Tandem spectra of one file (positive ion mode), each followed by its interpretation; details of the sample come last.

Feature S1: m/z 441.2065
177.056:999[C10H9O3+ feruloyl acylium] 145.029:396[C9H5O2+] 178.060:178 117.035:80[C8H5O+] 265.158:62[C19H21O+] 149.062:56 147.047:42
[M+H]+ of C24H28N2O6, probably Diferuloyl putrescine, COc1cc(C=CC(=O)NCCCCNC(=O)C=Cc2ccc(O)c(OC)c2)ccc1O. Likely class: Cinnamic acids and derivatives. A better scan would help confirm this. (p = 0.77). It comes off at 231 s.
Possible structures for C24H28N2O6 [M+H]+ (probability): Diferuloyl putrescine, COc1cc(C=CC(=O)NCCCCNC(=O)C=Cc2ccc(O)c(OC)c2)ccc1O 0.77; not listed 0.23

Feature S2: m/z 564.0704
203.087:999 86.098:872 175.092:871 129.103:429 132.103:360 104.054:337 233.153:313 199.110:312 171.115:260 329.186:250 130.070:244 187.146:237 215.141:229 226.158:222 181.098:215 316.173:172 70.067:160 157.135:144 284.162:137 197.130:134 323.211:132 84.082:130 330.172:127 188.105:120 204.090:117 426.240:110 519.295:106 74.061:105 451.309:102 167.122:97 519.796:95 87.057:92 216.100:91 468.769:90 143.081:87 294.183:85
Fragments with one fitting formula: 87.057 C3H7N2O+, 86.098 C5H12N+, 84.082 C5H10N+, 74.061 C3H8NO+, 70.067 C4H8N+. Often a marker: 86.098 (leucine or isoleucine immonium), 70.067 (proline immonium); isomers are possible. It comes off at 207 s.

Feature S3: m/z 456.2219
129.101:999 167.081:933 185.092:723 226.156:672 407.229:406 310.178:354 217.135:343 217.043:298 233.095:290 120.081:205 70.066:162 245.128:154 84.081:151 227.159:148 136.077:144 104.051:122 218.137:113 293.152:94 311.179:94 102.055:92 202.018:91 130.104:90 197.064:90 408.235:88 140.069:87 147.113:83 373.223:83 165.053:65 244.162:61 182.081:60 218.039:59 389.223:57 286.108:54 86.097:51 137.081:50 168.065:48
Fragments with one fitting formula: 102.055 C4H8NO2+, 86.097 C5H12N+, 84.081 C5H10N+, 70.066 C4H8N+. Often a marker: 84.081 (lysine or pipecolate immonium), 70.066 (proline immonium); isomers are possible. It comes off at 204 s.

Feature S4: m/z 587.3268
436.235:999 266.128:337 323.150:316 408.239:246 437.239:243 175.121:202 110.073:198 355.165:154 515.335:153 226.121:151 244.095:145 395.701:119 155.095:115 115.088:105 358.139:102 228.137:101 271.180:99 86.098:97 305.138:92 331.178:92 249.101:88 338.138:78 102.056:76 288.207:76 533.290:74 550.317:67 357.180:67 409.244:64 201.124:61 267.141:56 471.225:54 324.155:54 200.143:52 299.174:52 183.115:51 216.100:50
Fragments with one fitting formula: 115.088 C5H11N2O+, 102.056 C4H8NO2+, 86.098 C5H12N+. It comes off at 217 s.

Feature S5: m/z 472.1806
130.051:999[C5H8NO3+] 197.065:887 240.108:361 163.077:348 167.018:326 223.081:235 343.136:171 164.084:170[C5H14N3OS+] 112.040:153[C5H6NO2+] 198.068:124 397.148:119 84.046:105[C4H6NO+] 251.076:87 177.034:87 306.119:78 131.054:77 241.111:63 129.067:55[C5H9N2O2+] 224.084:38 199.065:35 344.139:34 168.021:31 472.180:31[C20H30N3O8S+ (precursor)] 147.077:29 135.082:28 398.149:27 179.054:27 74.008:24 165.088:23 184.045:22 334.114:22 123.046:22 145.062:21 155.018:19 307.121:17 242.104:15
Ion C20H30N3O8S+, likely [M+H]+ of C20H29N3O8S; structure open. Likely class: Carboxylic acids and derivatives. A better scan would help confirm this. (p = 0.87). It comes off at 212 s.
Possible structures for C20H29N3O8S [M+H]+ (probability): CC(C)(C)c1cc(O)c(SCC(NC(=O)CCC(N)C(=O)O)C(=O)NCC(=O)O)cc1O 0.10; not listed 0.90

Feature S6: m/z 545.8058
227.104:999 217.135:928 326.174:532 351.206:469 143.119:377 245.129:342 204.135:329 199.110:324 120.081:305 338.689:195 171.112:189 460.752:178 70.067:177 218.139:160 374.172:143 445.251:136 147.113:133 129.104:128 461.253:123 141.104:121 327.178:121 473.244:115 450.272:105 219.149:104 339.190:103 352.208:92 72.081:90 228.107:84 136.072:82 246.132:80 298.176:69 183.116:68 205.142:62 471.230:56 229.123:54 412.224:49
Fragments with one fitting formula: 129.104 C6H13N2O+, 72.081 C4H10N+. It comes off at 225 s.

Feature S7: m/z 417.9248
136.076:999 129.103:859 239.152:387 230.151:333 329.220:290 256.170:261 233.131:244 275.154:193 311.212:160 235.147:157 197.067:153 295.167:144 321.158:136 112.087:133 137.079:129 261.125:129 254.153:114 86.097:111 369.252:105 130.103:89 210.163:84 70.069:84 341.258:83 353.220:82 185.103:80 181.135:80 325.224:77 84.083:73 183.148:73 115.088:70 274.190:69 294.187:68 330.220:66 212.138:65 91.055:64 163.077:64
Fragments with one fitting formula: 115.088 C5H11N2O+, 86.097 C5H12N+, 84.083 C5H10N+. It comes off at 220 s.

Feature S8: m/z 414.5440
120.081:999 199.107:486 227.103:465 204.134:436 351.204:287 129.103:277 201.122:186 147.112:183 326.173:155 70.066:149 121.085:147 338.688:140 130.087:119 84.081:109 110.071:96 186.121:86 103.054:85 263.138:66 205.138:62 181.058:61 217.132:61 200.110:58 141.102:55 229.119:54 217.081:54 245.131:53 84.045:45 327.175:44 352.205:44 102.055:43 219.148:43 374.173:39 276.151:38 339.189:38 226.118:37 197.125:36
Fragments with one fitting formula: 147.112 C6H15N2O2+, 84.081 C5H10N+, 70.066 C4H8N+. It comes off at 203 s.

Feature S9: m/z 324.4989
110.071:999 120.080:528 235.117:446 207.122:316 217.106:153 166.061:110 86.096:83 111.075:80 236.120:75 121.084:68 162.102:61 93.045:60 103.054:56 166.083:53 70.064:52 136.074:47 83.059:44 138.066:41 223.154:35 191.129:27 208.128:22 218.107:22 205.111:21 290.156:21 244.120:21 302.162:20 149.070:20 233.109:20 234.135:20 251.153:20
Fragments with one fitting formula: 86.096 C5H12N+, 70.064 C4H8N+. It comes off at 201 s.

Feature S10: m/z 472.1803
130.051:999[C5H8NO3+] 197.066:965[C6H13O7+] 163.077:433[C10H11O2+] 240.109:377[C8H18NO7+] 167.019:356[C4H7O7+] 223.082:296[C8H15O7+] 164.084:263[C5H14N3OS+] 84.045:212[C4H6NO+] 112.040:177[C5H6NO2+] 251.074:165 343.138:150[C16H23O8+] 198.068:147 131.054:145 397.147:135[C18H25N2O6S+] 306.119:108 177.037:102[C10H9OS+] 182.029:82[C4H8NO7+] 241.113:78 129.104:74[C6H13N2O+] 129.067:70[C5H9N2O2+] 398.151:59 135.083:52 199.073:52 147.076:48[C5H11N2O3+] 455.152:46[C20H27N2O8S+] 179.057:41[C6H11O6+] 344.139:40 224.087:39 241.085:35 165.088:34 231.124:32 220.082:32 252.083:32 463.711:31 238.094:30 102.055:29
Ion C20H30N3O8S+, likely [M+H]+ of C20H29N3O8S; structure open. Likely class: Carboxylic acids and derivatives. A better scan would help confirm this. (p = 0.82). It comes off at 214 s.
Possible structures for C20H29N3O8S [M+H]+ (probability): CC(C)(C)c1cc(O)c(SCC(NC(=O)CCC(N)C(=O)O)C(=O)NCC(=O)O)cc1O 0.10; not listed 0.90

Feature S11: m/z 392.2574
120.082:999[C8H10N+] 233.167:261[C14H21N2O+] 86.098:135[C5H12N+] 121.085:84 245.188:67 234.168:36 103.055:34 261.162:33 132.103:27 87.101:13 246.193:11 199.183:10
Tentatively Phe-Ile-Leu, CCC(C)C(NC(=O)C(N)Cc1ccccc1)C(=O)NC(CC(C)C)C(=O)O or a related isomer (C21H33N3O4, [M+H]+). Likely class: Polypeptides. (p = 0.52). It comes off at 228 s.

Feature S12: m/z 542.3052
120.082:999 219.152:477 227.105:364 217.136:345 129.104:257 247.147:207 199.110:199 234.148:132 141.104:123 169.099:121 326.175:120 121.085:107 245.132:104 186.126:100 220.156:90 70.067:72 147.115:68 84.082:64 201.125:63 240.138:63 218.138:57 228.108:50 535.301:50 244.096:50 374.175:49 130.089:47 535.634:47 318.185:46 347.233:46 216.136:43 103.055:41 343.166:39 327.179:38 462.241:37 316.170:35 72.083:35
Fragments with one fitting formula: 84.082 C5H10N+, 70.067 C4H8N+. It comes off at 233 s.

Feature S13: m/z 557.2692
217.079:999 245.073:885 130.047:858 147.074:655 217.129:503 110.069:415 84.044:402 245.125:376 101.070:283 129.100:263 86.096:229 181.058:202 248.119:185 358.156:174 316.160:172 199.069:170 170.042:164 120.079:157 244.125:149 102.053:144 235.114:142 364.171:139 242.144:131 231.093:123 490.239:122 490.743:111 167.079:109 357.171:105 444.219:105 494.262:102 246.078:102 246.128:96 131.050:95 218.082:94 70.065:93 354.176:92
Fragments with one fitting formula: 102.053 C4H8NO2+, 101.070 C4H9N2O+, 86.096 C5H12N+, 70.065 C4H8N+. Often a marker: 86.096 (leucine or isoleucine immonium); isomers are possible. It comes off at 194 s.

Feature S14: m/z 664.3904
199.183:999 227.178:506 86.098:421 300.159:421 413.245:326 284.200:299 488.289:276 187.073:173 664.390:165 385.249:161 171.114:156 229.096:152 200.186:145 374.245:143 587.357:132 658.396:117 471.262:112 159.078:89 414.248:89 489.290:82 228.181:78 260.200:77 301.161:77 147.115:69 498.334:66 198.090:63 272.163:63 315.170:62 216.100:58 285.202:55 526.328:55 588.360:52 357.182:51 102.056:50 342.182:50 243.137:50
Fragments with one fitting formula: 102.056 C4H8NO2+, 86.098 C5H12N+. Often a marker: 86.098 (leucine or isoleucine immonium); isomers are possible. It comes off at 217 s.

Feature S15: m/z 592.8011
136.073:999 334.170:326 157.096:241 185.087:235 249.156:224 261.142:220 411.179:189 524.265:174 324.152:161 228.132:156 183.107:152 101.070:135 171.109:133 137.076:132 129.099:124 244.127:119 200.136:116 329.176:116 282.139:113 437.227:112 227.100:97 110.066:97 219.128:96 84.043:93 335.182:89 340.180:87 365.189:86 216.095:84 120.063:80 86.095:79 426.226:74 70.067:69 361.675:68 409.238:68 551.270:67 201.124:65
Fragments with one fitting formula: 101.070 C4H9N2O+, 86.095 C5H12N+. It comes off at 193 s.

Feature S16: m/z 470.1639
182.029:999 238.092:626 344.176:438 220.080:416 323.109:412 324.111:156 120.080:145[C8H10N+] 239.094:144 192.100:124 395.128:120[C18H23N2O6S+] 110.072:112[C5H8N3+] 343.169:112 221.067:110[C8H13O7+] 304.103:96 130.051:85[C5H8NO3+] 129.105:84 231.129:77 285.164:65 193.107:64[C8H17O5+] 285.056:63[C11H13N2O5S+] 422.262:59 86.098:58[C5H12N+] 255.044:57 183.150:55[C10H19N2O+] 183.032:52 277.119:52 162.096:51[C7H16NOS+] 136.078:51[C5H14NOS+] 184.030:51
Tentative composition C20H28N3O8S+. A better scan would help confirm this. (p = 0.69). It comes off at 231 s.

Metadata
Sample origin: Mus musculus
MS platform: impact
Study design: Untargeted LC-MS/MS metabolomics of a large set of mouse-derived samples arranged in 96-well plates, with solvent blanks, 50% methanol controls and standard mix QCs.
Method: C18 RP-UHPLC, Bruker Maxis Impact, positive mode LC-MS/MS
